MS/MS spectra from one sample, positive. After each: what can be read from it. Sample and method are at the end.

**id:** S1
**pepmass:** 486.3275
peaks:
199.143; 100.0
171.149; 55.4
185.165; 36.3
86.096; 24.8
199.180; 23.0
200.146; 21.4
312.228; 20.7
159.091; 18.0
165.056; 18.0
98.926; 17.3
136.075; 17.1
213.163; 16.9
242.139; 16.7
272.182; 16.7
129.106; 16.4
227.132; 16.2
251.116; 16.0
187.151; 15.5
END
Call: Small ions: 86.096 C5H12N+. Formula: undetermined. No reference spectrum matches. Observed at 199 s.

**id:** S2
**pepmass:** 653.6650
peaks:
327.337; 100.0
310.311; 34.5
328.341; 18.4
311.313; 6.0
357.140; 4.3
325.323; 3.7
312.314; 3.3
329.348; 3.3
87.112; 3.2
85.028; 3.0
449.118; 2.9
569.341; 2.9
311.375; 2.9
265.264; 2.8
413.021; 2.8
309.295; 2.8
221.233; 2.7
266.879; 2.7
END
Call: Tentative composition C40H85N4O2+. Observed at 404 s.
Assigned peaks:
  m/z 310.311 C20H40NO+
  m/z 327.337 C20H43N2O+

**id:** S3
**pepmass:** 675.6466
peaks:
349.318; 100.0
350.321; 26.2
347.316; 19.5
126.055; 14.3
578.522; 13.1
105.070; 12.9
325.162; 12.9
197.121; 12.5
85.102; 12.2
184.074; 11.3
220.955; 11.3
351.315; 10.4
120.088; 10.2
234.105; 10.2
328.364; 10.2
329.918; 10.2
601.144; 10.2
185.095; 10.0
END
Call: Tentative composition C40H84N4NaO2+. This ion alone may not settle the call. Observed at 407 s.
Assigned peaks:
  m/z 85.102 C6H13+
  m/z 105.070 C8H9+
  m/z 126.055 C6H8NO2+
  m/z 349.318 C20H42N2NaO+

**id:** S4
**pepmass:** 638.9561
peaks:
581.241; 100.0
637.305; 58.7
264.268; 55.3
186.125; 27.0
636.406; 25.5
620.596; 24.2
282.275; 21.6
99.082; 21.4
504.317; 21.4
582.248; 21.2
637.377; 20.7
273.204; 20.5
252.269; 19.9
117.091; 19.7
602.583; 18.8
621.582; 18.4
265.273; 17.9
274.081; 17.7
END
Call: Small ions: 99.082 C6H11O+. Formula: undetermined. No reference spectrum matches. Observed at 524 s.

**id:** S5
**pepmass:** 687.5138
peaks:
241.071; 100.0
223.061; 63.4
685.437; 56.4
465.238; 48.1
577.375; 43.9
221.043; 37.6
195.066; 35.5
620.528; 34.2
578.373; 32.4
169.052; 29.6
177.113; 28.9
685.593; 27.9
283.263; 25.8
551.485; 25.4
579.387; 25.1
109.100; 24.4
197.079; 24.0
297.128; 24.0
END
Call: Formula: undetermined. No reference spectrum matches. Observed at 743 s.

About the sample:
Species named by the depositors: Homo sapiens
Instrument: maXis
Preparation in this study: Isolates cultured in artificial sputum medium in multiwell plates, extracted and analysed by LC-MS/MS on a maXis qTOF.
Material: culture
Medium: artificial sputum medium
Data set: CF Strains ASM Media
MassIVE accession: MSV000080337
